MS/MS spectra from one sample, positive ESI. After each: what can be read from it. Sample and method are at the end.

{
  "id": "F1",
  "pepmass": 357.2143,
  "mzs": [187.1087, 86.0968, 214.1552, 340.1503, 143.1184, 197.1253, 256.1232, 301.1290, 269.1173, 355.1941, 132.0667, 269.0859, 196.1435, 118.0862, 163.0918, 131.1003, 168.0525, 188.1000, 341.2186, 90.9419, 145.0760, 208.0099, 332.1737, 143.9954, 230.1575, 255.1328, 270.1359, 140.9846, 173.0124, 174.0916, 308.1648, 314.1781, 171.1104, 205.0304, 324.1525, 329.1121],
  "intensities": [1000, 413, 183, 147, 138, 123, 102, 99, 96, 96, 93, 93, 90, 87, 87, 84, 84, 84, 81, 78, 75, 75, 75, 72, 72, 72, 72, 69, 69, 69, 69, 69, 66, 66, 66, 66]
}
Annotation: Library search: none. Formula: undetermined. Fragments with one fitting formula: 118.0862 C5H12NO2+, 86.0968 C5H12N+. Eluted at 102 s.

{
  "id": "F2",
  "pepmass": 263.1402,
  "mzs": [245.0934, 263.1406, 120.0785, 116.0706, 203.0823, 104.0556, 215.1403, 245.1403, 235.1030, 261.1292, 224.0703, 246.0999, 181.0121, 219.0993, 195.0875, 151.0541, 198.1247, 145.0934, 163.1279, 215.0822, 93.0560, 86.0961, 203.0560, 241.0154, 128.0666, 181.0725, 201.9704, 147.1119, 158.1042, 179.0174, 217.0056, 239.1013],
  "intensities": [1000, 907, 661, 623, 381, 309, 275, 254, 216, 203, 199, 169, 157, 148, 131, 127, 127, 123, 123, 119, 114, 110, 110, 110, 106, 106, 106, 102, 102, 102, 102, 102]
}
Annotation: Tentative composition C11H23N2O3S+. This scan alone may not settle the call. Eluted at 104 s.

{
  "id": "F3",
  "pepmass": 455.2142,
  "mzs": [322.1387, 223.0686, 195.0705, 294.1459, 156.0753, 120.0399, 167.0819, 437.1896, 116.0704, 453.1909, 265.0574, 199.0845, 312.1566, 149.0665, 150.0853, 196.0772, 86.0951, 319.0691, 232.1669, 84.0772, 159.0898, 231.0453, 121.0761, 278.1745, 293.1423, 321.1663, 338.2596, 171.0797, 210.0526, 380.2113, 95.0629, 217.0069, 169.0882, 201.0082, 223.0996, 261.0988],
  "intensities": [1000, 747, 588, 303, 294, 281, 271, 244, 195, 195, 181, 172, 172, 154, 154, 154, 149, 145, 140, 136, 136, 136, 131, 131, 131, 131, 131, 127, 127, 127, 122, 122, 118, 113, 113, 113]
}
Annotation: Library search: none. Formula: undetermined. Fragments with one fitting formula: 156.0753 C6H10N3O2+, 116.0704 C5H10NO2+, 86.0951 C5H12N+. Eluted at 105 s.

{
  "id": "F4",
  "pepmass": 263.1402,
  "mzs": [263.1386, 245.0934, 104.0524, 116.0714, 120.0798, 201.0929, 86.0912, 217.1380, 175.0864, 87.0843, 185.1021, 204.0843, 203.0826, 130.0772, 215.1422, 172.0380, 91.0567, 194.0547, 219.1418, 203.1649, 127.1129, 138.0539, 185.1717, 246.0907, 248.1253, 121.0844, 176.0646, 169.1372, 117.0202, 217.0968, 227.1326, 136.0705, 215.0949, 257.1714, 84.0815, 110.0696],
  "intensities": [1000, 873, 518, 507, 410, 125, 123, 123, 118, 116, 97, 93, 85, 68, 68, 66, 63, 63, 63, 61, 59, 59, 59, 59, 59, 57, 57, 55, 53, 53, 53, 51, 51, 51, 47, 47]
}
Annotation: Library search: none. Formula: undetermined. Fragments with one fitting formula: 84.0815 C5H10N+. Eluted at 107 s.

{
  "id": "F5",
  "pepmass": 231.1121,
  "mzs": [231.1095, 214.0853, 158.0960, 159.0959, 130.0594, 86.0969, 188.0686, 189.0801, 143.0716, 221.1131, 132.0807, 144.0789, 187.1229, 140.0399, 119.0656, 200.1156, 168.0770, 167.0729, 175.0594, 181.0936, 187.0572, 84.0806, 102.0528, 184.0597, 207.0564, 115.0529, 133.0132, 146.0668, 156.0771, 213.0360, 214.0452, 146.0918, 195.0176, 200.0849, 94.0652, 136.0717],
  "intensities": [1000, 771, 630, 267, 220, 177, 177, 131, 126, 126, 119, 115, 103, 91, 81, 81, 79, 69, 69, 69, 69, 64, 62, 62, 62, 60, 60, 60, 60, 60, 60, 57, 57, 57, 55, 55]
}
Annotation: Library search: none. Formula: undetermined. Neutral losses: NH3 to 214.0853, CO2 to 187.1229. Fragments with one fitting formula: 158.0960 C11H12N+, 132.0807 C9H10N+, 94.0652 C6H8N+, 86.0969 C5H12N+, 84.0806 C5H10N+. Eluted at 110 s.

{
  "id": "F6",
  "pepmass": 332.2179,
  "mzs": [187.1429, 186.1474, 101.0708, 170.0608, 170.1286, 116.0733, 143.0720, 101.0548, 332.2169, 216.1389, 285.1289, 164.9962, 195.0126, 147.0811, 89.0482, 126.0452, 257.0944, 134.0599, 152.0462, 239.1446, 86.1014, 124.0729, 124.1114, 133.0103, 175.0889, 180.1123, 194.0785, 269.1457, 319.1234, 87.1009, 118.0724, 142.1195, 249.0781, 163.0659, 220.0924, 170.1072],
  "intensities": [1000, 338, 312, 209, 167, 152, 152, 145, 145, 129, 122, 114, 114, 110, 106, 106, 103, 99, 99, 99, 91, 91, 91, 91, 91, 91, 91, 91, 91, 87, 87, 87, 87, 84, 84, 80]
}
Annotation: Tentative composition C15H30N3O5+. This scan alone may not settle the call. Eluted at 111 s.
Peak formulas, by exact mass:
m/z 332.2169 C15H30N3O5+ precursor
m/z 220.0924 C7H14N3O5+
m/z 187.1429 C9H19N2O2+
m/z 186.1474 C10H20NO2+
m/z 180.1123 C9H14N3O+
m/z 170.1286 C8H16N3O+
m/z 143.0720 C10H9N+•
m/z 134.0599 C8H8NO+
m/z 126.0452 C10H6+•
m/z 124.1114 C8H14N+
m/z 101.0708 C4H9N2O+
Possible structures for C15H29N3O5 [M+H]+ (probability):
Ser-Ile-Ile, CCC(C)C(NC(=O)C(NC(=O)C(N)CO)C(C)CC)C(=O)O 8%
Thr-Val-Leu, CC(C)CC(NC(=O)C(NC(=O)C(N)C(C)O)C(C)C)C(=O)O 8%
Ser-Ile-Leu, CCC(C)C(NC(=O)C(N)CO)C(=O)NC(CC(C)C)C(=O)O 6%
Thr-Val-Ile, CCC(C)C(NC(=O)C(NC(=O)C(N)C(C)O)C(C)C)C(=O)O 6%
Ser-Leu-Leu, CC(C)CC(NC(=O)C(CC(C)C)NC(=O)C(N)CO)C(=O)O 5%
not listed 67%

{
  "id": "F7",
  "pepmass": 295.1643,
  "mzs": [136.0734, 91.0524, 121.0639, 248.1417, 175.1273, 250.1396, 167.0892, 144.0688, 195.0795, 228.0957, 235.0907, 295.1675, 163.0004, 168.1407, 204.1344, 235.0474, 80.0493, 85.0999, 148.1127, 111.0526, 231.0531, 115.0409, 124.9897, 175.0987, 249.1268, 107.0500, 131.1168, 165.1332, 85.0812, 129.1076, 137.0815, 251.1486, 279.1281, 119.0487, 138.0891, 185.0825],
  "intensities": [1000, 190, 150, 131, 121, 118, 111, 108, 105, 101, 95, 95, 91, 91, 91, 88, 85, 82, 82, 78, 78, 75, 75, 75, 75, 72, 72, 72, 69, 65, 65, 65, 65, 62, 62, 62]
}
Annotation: Likely formula C15H22N2O4 ([M+H]+, ion C15H23N2O4+). Likely class: Carboxylic acids and derivatives. Eluted at 111 s.
Peak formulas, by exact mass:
m/z 295.1675 C15H23N2O4+ precursor
m/z 195.0795 C14H11O+
m/z 131.1168 C6H15N2O+
m/z 121.0639 C8H9O+
m/z 119.0487 C8H7O+
m/z 85.0999 C6H13+
m/z 80.0493 C5H6N+

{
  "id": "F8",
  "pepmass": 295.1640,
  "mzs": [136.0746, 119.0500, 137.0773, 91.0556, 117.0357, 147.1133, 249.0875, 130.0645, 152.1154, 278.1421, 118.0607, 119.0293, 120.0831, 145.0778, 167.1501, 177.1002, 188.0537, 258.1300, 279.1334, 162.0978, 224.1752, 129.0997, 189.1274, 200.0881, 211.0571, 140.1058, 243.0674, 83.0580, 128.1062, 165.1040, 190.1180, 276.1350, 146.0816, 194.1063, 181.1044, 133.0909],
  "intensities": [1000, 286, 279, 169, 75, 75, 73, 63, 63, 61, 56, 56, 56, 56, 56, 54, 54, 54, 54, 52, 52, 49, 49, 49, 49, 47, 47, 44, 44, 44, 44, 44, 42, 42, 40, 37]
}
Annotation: Likely H-Tyr-Leu-OH, CC(C)CC(NC(=O)C(N)Cc1ccc(O)cc1)C(=O)O or a close isomer (C15H22N2O4, [M+H]+). Likely class: Carboxylic acids and derivatives. This scan alone may not settle the call. Eluted at 112 s.
Peak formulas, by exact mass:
m/z 279.1334 C14H19N2O4+ (loss of CH4)
m/z 189.1274 C13H17O+
m/z 146.0816 C6H12NO3+
m/z 140.1058 C8H14NO+
m/z 136.0746 C8H10NO+
m/z 130.0645 C9H8N+
m/z 128.1062 C7H14NO+
Possible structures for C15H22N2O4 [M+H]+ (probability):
H-Tyr-Leu-OH, CC(C)CC(NC(=O)C(N)Cc1ccc(O)cc1)C(=O)O 36%
H-Tyr-Ile-OH, CCC(C)C(NC(=O)C(N)Cc1ccc(O)cc1)C(=O)O 8%
not listed 56%

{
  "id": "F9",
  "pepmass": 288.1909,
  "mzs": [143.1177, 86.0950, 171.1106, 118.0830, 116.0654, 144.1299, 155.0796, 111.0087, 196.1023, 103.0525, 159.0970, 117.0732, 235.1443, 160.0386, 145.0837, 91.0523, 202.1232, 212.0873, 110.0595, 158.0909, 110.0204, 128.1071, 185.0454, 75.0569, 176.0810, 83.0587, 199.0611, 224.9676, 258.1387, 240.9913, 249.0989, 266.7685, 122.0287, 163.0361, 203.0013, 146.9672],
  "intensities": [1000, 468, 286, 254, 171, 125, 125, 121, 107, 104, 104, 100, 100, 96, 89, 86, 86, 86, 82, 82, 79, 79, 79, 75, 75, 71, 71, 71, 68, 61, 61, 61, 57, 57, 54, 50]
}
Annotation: Likely formula C13H25N3O4 ([M+H]+, ion C13H26N3O4+). This scan alone may not settle the call. Eluted at 114 s.
Peak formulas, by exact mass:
m/z 235.1443 C13H19N2O2+ (loss of 2 H2O + NH3)
m/z 158.0909 C6H12N3O2+
m/z 143.1177 C7H15N2O+
m/z 128.1071 C7H14NO+
m/z 110.0595 C6H8NO+
m/z 86.0950 C5H12N+

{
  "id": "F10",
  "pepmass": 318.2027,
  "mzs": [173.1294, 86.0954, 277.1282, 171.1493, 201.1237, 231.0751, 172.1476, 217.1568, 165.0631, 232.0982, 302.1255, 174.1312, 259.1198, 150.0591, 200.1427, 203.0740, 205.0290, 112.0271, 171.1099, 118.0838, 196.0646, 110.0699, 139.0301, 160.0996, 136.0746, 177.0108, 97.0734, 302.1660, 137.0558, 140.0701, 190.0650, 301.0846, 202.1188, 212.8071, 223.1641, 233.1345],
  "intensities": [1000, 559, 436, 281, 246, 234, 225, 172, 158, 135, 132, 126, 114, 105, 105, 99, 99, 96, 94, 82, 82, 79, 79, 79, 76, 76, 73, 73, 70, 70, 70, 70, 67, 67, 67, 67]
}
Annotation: Tentative composition C14H28N3O5+. This scan alone may not settle the call. Eluted at 115 s.

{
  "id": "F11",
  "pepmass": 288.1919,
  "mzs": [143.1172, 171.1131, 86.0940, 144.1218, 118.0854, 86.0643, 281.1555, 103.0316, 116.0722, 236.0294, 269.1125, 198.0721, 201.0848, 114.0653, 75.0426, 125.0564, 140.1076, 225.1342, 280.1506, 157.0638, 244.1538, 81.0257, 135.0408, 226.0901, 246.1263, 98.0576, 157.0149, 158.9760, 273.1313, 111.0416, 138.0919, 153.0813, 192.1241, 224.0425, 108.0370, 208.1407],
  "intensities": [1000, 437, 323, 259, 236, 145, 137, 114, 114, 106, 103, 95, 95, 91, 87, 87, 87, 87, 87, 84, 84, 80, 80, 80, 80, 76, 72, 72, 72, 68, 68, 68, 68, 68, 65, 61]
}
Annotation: Tentative composition C13H26N3O4+. This scan alone may not settle the call. Eluted at 115 s.
Peak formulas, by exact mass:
m/z 244.1538 C12H22NO4+ (loss of CH4N2)
m/z 171.1131 C8H15N2O2+
m/z 157.0638 C11H9O+
m/z 143.1172 C7H15N2O+
m/z 118.0854 C5H12NO2+
m/z 114.0653 C4H8N3O+
Possible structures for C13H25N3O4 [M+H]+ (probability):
Gly-Ile-Val, CCC(C)C(NC(=O)CN)C(=O)NC(C(=O)O)C(C)C 8%
Gly-Leu-Val, CC(C)CC(NC(=O)CN)C(=O)NC(C(=O)O)C(C)C 4%
not listed 88%

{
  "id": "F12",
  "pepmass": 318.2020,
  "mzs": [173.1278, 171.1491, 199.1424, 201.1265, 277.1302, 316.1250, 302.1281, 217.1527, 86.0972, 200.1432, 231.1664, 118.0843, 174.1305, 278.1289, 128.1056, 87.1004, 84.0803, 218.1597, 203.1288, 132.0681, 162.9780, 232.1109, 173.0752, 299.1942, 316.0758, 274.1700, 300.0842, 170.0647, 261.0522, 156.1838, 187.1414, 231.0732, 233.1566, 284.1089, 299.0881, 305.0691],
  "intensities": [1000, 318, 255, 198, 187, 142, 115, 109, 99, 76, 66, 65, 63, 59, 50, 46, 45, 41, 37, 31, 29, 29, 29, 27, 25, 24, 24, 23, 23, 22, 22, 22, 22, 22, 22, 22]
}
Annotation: Tentative composition C14H28N3O5+. Eluted at 116 s.
Peak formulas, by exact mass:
m/z 217.1527 C10H21N2O3+
m/z 201.1265 C12H15N3+•
m/z 199.1424 C10H19N2O2+
m/z 173.1278 C8H17N2O2+
m/z 171.1491 C9H19N2O+
m/z 128.1056 C7H14NO+
m/z 84.0803 C5H10N+
Possible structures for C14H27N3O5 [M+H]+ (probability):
Thr-Val-Val, CC(C)C(NC(=O)C(NC(=O)C(N)C(C)O)C(C)C)C(=O)O 14%
Ser-Ile-Val, CCC(C)C(NC(=O)C(N)CO)C(=O)NC(C(=O)O)C(C)C 10%
Ser-Leu-Val, CC(C)CC(NC(=O)C(N)CO)C(=O)NC(C(=O)O)C(C)C 8%
Val-Val-Thr, CC(C)C(N)C(=O)NC(C(=O)NC(C(=O)O)C(C)O)C(C)C 4%
not listed 64%

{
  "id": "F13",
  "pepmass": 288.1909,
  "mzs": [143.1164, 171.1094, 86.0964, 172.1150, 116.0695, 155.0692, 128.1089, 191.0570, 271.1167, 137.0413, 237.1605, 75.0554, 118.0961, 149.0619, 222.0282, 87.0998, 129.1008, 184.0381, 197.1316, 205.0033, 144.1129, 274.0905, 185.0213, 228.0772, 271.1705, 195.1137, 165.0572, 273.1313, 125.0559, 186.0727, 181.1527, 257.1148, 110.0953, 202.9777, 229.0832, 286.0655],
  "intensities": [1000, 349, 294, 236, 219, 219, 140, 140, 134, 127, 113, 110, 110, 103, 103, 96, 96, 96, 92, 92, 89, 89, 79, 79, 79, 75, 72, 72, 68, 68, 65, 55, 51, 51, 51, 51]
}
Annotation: Tentative composition C13H26N3O4+. Eluted at 116 s.
Peak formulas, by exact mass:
m/z 155.0692 C8H11O3+
m/z 144.1129 C6H14N3O+
m/z 143.1164 C7H15N2O+
m/z 129.1008 C6H13N2O+
m/z 125.0559 C2H9N2O4+
m/z 118.0961 C4H12N3O+
m/z 116.0695 C5H10NO2+
m/z 110.0953 C7H12N+
m/z 86.0964 C5H12N+
m/z 75.0554 C2H7N2O+
Possible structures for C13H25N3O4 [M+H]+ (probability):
Gly-Ile-Val, CCC(C)C(NC(=O)CN)C(=O)NC(C(=O)O)C(C)C 19%
Gly-Leu-Val, CC(C)CC(NC(=O)CN)C(=O)NC(C(=O)O)C(C)C 8%
Ile-Gly-Val, CCC(C)C(N)C(=O)NCC(=O)NC(C(=O)O)C(C)C 5%
not listed 68%

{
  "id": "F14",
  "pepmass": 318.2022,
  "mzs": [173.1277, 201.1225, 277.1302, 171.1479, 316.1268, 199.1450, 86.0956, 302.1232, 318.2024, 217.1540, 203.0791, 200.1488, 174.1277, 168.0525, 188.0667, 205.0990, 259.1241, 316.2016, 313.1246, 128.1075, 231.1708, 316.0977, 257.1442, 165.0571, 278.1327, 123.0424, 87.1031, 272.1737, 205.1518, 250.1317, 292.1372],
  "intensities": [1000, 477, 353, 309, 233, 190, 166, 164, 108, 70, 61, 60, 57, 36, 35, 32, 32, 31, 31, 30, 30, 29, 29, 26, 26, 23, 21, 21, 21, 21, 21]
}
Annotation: Likely formula C14H27N3O5 ([M+H]+, ion C14H28N3O5+). Eluted at 117 s.
Peak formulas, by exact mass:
m/z 318.2024 C14H28N3O5+ precursor
m/z 217.1540 C10H21N2O3+
m/z 201.1225 C9H17N2O3+
m/z 174.1277 C12H16N+
m/z 173.1277 C8H17N2O2+
m/z 171.1479 C9H19N2O+
m/z 86.0956 C5H12N+
Possible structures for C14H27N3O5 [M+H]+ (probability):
Ser-Ile-Val, CCC(C)C(NC(=O)C(N)CO)C(=O)NC(C(=O)O)C(C)C 21%
Ser-Leu-Val, CC(C)CC(NC(=O)C(N)CO)C(=O)NC(C(=O)O)C(C)C 15%
not listed 64%

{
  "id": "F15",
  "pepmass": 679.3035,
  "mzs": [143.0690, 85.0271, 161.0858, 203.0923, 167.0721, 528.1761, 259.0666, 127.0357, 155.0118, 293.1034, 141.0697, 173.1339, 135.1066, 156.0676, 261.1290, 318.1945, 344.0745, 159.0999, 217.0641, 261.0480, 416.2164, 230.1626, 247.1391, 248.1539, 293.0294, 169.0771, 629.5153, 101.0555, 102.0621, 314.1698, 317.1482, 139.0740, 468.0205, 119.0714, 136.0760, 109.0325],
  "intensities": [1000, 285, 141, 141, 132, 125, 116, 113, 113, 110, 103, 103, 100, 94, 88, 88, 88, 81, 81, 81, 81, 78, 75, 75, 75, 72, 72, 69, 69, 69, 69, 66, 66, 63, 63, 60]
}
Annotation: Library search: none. Formula: undetermined. Fragments with one fitting formula: 141.0697 C11H9+, 136.0760 C8H10NO+. Eluted at 118 s.

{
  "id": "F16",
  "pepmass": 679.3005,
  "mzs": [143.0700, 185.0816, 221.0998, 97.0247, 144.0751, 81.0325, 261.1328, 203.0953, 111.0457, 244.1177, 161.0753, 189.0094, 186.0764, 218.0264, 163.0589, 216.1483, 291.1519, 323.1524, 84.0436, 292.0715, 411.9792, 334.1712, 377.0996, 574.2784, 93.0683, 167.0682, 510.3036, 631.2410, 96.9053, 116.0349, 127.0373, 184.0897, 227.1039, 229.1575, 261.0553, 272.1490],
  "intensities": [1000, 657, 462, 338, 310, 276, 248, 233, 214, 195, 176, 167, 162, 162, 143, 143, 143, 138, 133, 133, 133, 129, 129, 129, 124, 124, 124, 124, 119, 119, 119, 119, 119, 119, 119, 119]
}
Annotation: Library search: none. Formula: undetermined. Fragments with one fitting formula: 143.0700 C7H11O3+, 84.0436 C4H6NO+. Eluted at 119 s.

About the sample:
Sample origin: Homo sapiens
Mass spectrometer: maXis
Study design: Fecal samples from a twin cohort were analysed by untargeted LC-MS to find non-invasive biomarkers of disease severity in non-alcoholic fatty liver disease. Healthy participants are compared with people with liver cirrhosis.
Clinical group: healthy
Extract: methanol-water (1:1)
Method: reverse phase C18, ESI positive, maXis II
Material: feces
Data set: twin study
